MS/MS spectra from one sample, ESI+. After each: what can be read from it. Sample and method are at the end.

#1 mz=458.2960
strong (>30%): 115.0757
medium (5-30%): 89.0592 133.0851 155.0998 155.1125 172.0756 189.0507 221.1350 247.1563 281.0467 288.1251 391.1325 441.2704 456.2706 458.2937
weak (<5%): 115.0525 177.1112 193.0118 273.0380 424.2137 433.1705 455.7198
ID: Losses from the precursor: NH3 to 441.2704. Tentative formulas, best first: C20H44NO10+ (score 0.54, explains 54%). If right, neutral C20H40O10, [M+NH4]+. Assuming C20H44NO10+: peaks explained: 441.2704 C20H41O10+, 177.1112 C8H17O4+, 172.0756 C11H10NO+, 133.0851 C6H13O3+, 115.0757 C6H11O2+, 89.0592 C4H9O2+. Eluted at 3.5 min.

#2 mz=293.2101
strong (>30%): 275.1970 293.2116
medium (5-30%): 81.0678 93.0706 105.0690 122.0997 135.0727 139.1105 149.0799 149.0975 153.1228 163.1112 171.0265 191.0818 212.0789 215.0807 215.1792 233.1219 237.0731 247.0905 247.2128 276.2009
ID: Ion formula C18H29O3+; adduct and structure open. A better scan would help confirm this. Eluted at 4.0 min.

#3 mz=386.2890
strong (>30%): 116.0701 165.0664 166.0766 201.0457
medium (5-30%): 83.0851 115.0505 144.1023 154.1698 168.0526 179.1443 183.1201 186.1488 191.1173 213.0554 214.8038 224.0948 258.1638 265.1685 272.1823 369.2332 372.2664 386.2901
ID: Ion formula probably C21H40NO5+. A better scan would help confirm this. Some main peaks are unassigned, so the spectrum may be mixed. Eluted at 4.3 min.

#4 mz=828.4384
strong (>30%): 173.0411 331.0612 [C20H11O5+] 457.3305 [C29H45O4+] 458.3369 [C29H46O4+•]
medium (5-30%): 145.0995 187.1477 [C14H19+] 201.1595 203.1761 205.1575 [C14H21O+] 219.1786 223.1684 [C14H23O2+] 247.1687 [C16H23O2+] 395.3251 411.3281 413.3399 [C28H45O2+] 434.2024 [C19H32NO10+] 439.3259 [C22H47O8+] 440.3190 [C21H46NO8+] 459.3420 503.3316 676.3306 [C32H52O15+•] 828.4397 [C41H66NO16+ (precursor)]
ID: Ion formula probably C41H66NO16+. Estimated probability 0.83. Eluted at 4.6 min.

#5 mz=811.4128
strong (>30%): 457.3304 [C29H45O4+]
medium (5-30%): 145.0987 175.1437 177.1617 189.1560 201.1650 203.1778 [C15H23+] 309.0787 393.3169 [C28H41O+] 411.3309 412.3308 413.3414 [C28H45O2+] 439.3190 [C29H43O3+] 440.3242 458.3338 459.3360 503.3367 [C30H47O6+]
weak (<5%): 89.0590 [C4H9O2+] 129.0702 [C10H9+] 135.1161 [C10H15+] 161.1344 794.2467
ID: C41H63O16+; most likely C41H62O16 as [M+H]+. No structure assigned. Estimated probability 0.76. Eluted at 4.6 min.

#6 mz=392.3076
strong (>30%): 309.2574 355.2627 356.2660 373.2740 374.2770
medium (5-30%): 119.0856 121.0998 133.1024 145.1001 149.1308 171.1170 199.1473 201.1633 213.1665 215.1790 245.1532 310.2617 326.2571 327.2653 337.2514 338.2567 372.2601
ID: Low-mass fragments fit 171.1170 C13H15+, 145.1001 C11H13+, 119.0856 C9H11+. Eluted at 5.1 min.

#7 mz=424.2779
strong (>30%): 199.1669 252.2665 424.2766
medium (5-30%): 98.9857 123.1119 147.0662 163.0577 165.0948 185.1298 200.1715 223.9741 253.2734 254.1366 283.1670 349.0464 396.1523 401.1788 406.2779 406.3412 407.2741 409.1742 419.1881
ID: Unknown. Eluted at 5.6 min.

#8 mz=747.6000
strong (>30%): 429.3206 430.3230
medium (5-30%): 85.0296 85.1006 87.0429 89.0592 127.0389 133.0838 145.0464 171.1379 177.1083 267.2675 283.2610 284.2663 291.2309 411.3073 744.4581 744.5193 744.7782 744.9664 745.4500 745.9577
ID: Low-mass fragments fit 89.0592 C4H9O2+, 87.0429 C4H7O2+, 85.1006 C6H13+. Eluted at 6.5 min.

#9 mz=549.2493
strong (>30%): 549.2509 [C33H33N4O4+ (precursor)]
medium (5-30%): 117.0904 [C6H13O2+] 233.1758 405.2068 406.2114 [C24H28N3O3+] 419.2213 421.2347 433.2063 463.2153 [C31H29NO3+•] 493.2687 521.2533 [C32H33N4O3+ (CO lost)] 523.2633
weak (<5%): 133.0858 255.2382 391.1891 419.1802 420.2310 [C30H30NO+] 434.2049 [C25H28N3O4+] 447.2141 461.2307 [C30H29N4O+ (C3H4O3 lost)] 462.1972 494.2579
ID: Ion formula probably C33H33N4O4+. Estimated probability 0.58. Eluted at 7.0 min.

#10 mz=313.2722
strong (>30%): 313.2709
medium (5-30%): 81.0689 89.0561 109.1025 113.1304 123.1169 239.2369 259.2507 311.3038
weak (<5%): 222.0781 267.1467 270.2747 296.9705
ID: Ion formula probably C19H37O3+. A better scan would help confirm this. Eluted at 9.4 min.

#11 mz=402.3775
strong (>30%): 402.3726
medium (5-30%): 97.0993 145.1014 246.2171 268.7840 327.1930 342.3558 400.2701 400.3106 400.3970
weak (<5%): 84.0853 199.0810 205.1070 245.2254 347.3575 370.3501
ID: Losses from the precursor: CH4O to 370.3501, C2H4O2 to 342.3558. Low-mass fragments fit 145.1014 C11H13+. Eluted at 9.4 min.

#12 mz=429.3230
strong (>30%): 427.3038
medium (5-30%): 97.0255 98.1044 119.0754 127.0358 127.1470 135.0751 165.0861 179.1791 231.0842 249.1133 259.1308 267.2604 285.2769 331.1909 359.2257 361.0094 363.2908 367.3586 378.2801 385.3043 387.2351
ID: Ion formula probably C24H45O6+. A better scan would help confirm this. Eluted at 10.1 min.

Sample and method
Source: Homo sapiens
Instrument: maXis
Study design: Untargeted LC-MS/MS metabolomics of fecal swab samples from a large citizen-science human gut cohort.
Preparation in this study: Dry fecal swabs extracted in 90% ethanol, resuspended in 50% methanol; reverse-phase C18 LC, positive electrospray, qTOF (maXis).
Material: feces
Extract: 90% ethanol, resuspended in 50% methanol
Title: AmericanGut3K dataset
Keywords: Fecal
